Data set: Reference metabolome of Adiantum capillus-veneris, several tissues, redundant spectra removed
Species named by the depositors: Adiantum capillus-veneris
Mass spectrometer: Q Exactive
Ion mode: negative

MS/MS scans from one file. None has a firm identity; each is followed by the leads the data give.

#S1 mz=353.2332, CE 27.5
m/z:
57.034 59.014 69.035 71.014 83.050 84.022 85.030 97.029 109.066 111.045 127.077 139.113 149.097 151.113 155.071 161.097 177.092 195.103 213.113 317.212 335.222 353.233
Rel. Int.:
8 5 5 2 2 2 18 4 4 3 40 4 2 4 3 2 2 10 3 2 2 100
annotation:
[C3H5O-] [C2H3O2-] [C4H5O-] [C3H3O2-] [C5H7O-] - [C4H5O2-] [C5H5O2-] [C7H9O-] [C6H7O2-] [C7H11O2-] [C9H15O-] [C10H13O-] [C10H15O-] [C8H11O3-] [C11H13O-] [C11H13O2-] [C11H15O3-] - - - [C20H33O5- precursor]
Assignment: Tentatively the lipid FA 20:3;O3 (C20H34O5, [M-H]-). (p = 0.59)

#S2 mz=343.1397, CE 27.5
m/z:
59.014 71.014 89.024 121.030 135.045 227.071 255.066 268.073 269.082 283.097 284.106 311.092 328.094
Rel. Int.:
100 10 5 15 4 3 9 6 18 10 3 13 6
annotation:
[C2H3O2-] [C3H3O2-] [C3H5O3-] [C7H5O2-] - - [C15H11O4-] - - - - - -
Assignment: C16H23O8-; most likely C16H24O8 as [M-H]-. No structure assigned. (p = 0.72)

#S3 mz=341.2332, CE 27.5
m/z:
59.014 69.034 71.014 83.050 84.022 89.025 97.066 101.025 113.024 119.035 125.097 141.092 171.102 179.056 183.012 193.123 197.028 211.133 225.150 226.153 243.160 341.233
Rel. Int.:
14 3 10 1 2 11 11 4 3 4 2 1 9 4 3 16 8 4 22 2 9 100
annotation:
[C2H3O2-] [C4H5O-] [C3H3O2-] [C5H7O-] - [C3H5O3-] [C6H9O-] [C4H5O3-] [C5H5O3-] [C4H7O4-] [C8H13O-] [C8H13O2-] [C9H15O3-] - - [C12H17O2-] - - [C13H21O3-] - [C13H23O4-] [C19H33O5- precursor]
Assignment: Tentatively the lipid FA 18:2;O3 methyl ester (C19H34O5, [M-H]-). (p = 0.58)

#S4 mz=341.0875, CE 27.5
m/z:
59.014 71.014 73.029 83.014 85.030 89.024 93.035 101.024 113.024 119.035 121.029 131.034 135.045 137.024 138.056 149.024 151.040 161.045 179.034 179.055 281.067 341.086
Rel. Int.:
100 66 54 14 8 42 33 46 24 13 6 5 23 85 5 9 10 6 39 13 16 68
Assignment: Mass differences fit C2H4O2 to 281.067, C6H10O5 to 179.034. Fragments with one fitting formula: 149.024 C8H5O3-, 137.024 C7H5O3-, 119.035 C4H7O4-, 113.024 C5H5O3-, 101.024 C4H5O3-, 93.035 C6H5O-, 89.024 C3H5O3-, 85.030 C4H5O2-, 83.014 C4H3O2-, 73.029 C3H5O2-, 71.014 C3H3O2-, 59.014 C2H3O2-. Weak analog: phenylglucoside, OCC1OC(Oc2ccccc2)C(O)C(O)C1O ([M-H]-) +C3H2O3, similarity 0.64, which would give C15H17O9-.

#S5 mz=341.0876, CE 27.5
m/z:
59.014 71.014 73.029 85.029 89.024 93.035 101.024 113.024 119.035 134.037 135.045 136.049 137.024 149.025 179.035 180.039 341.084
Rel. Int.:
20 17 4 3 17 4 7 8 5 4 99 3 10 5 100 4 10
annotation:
[C2H3O2-] [C3H3O2-] - - [C3H5O3-] [C6H5O-] [C4H5O3-] [C5H5O3-] [C4H7O4-] - [C8H7O2-] - [C7H5O3-] [C8H5O3-] [C9H7O4-] - -
Assignment: Likely Caffeic acid 3-glucoside, O=C(O)C=Cc1ccc(O)c(OC2OC(CO)C(O)C(O)C2O)c1 or a close isomer (C15H18O9, [M-H]-). Class: Organooxygen compounds. (p = 0.84).
Chance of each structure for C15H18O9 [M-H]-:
  Glucocaffeic acid, O=C(O)C=Cc1ccc(OC2OC(CO)C(O)C(O)C2O)c(O)c1: 10%
  Caffeic acid hexoside, O=C(C=Cc1ccc(O)c(O)c1)OC1OC(CO)C(O)C(O)C1O: 10%
  Caffeic acid 3-glucoside, O=C(O)C=Cc1ccc(O)c(OC2OC(CO)C(O)C(O)C2O)c1: 6%
  something else: 74%

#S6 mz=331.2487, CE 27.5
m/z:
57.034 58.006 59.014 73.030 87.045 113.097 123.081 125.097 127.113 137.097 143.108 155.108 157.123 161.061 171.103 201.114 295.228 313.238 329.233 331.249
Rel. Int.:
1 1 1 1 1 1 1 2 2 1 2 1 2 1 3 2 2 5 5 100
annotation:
[C3H5O-] - [C2H3O2-] [C3H5O2-] [C4H7O2-] [C7H13O-] [C8H11O-] [C8H13O-] [C8H15O-] [C9H13O-] [C8H15O2-] [C9H15O2-] [C9H17O2-] - [C9H15O3-] [C10H17O4-] [C18H31O3-] [C18H33O4-] - [C18H35O5- precursor]
Assignment: Ion formula C18H35O5-; adduct and structure open. Class: Fatty Acyls. (p = 1.00)

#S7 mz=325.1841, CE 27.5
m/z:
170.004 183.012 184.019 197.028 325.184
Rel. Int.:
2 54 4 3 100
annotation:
- [C8H7O3S-] - [C9H9O3S-] [C18H29O3S- precursor]
Assignment: Tentatively 4-dodecan-6-ylbenzenesulfonic acid, CCCCCCC(CCCCC)c1ccc(S(=O)(=O)O)cc1 or a related isomer (C18H30O3S, [M-H]-). Class: Benzene and substituted derivatives. (p = 0.52).
Chance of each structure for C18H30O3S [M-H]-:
  4-dodecan-3-ylbenzenesulfonic acid, CCCCCCCCCC(CC)c1ccc(S(=O)(=O)O)cc1: 30%
  4-dodecan-2-ylbenzenesulfonic acid, CCCCCCCCCCC(C)c1ccc(S(=O)(=O)O)cc1: 9%
  4-dodecan-6-ylbenzenesulfonic acid, CCCCCCC(CCCCC)c1ccc(S(=O)(=O)O)cc1: 3%
  4-(4,6,8-trimethylnonan-3-yl)benzenesulfonic acid, CCC(c1ccc(S(=O)(=O)O)cc1)C(C)CC(C)CC(C)C: 3%
  something else: 55%

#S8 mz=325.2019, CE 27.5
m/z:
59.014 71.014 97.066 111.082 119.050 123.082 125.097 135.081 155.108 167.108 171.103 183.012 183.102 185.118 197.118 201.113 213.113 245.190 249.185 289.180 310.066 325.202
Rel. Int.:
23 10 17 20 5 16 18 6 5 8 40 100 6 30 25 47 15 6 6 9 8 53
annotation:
[C2H3O2-] [C3H3O2-] [C6H9O-] [C7H11O-] [C8H7O-] [C8H11O-] [C8H13O-] [C9H11O-] [C9H15O2-] [C10H15O2-] [C9H15O3-] - - [C10H17O3-] [C11H17O3-] [C10H17O4-] [C11H17O4-] - - - - [C18H29O5- precursor]
Assignment: Ion formula C18H29O5-; adduct and structure open. (p = 1.00)

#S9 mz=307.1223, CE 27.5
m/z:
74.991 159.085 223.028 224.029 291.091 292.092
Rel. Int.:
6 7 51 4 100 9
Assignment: Formula candidates: C13H23O6S- (score 0.90, explains 75%); C16H20ClN2O2- (score 0.09, explains 54%). If right, neutral C13H24O6S, [M-H]-. Assuming C13H23O6S-: fragment formulas: 291.091 C12H19O6S-, 223.028 C7H11O6S-, 159.085 C8H15OS-, 74.991 C2H3OS-.

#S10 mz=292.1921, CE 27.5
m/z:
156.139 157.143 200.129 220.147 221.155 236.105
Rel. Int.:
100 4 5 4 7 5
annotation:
[C9H18NO- (*NC(=O)CCCCCCCC)] - [C10H18NO3-] - [C14H21O2-] -
Assignment: Likely Nonivamide, CCCCCCCCC(=O)NCc1ccc(O)c(OC)c1 (C17H27NO3, [M-H]-). Class: Phenols. (p = 0.74).
Chance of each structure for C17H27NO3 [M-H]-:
  Nonivamide, CCCCCCCCC(=O)NCc1ccc(O)c(OC)c1: 74%
  Nordihydrocapsaicin, COc1cc(CNC(=O)CCCCCC(C)C)ccc1O: 16%
  something else: 10%

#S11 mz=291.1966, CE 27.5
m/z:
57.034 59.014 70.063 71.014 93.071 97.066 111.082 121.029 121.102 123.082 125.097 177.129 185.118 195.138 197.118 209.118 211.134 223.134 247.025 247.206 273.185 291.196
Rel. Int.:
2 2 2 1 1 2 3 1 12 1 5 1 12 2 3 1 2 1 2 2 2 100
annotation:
[C3H5O-] [C2H3O2-] - [C3H3O2-] [C7H9-] [C6H9O-] [C7H11O-] [C7H5O2-] [C9H13-] [C8H11O-] [C8H13O-] [C12H17O-] [C10H17O3-] - [C11H17O3-] [C12H17O3-] [C12H19O3-] [C13H19O3-] - [C17H27O-] - [C18H27O3- precursor]
Assignment: Probably FA 18:4;O, C18H28O3, as [M-H]-. (p = 0.79)

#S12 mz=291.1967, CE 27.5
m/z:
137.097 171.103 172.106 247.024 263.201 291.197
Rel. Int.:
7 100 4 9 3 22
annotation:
[C9H13O-] [C9H15O3-] - - - [C18H27O3- precursor]
Assignment: Tentatively the lipid FA 18:4;O (C18H28O3, [M-H]-). (p = 0.60)

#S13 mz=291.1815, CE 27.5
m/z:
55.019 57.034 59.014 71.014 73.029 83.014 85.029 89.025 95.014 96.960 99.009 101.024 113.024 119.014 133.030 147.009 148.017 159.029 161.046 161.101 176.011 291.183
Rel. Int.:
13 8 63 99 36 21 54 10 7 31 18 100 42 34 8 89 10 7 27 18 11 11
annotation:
[C3H3O-] [C3H5O-] [C2H3O2-] [C3H3O2-] [C3H5O2-] [C4H3O2-] [C4H5O2-] [C3H5O3-] [C5H3O2-] - [C4H3O3-] [C4H5O3-] [C5H5O3-] - [C8H5O2-] - - [C6H7O5-] [C6H9O5-] - - [C14H27O6- precursor]
Assignment: Tentatively Octyl beta-D-glucopyranoside, CCCCCCCCOC1OC(CO)C(O)C(O)C1O or a related isomer (C14H28O6, [M-H]-). Class: Fatty Acyls. (p = 0.64)

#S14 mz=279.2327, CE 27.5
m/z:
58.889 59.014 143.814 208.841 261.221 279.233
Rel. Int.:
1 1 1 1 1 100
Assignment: Best ion formula, uncertain: C18H31O2-.

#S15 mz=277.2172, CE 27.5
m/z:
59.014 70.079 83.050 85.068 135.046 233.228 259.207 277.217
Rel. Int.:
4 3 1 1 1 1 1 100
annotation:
[C2H3O2-] - [C5H7O-] - [C8H7O2-] [C17H29-] [C18H27O-] [C18H29O2- precursor]
Assignment: C18H29O2-; most likely C18H30O2 as [M-H]-. No structure assigned. Class: Fatty Acyls. (p = 0.92)
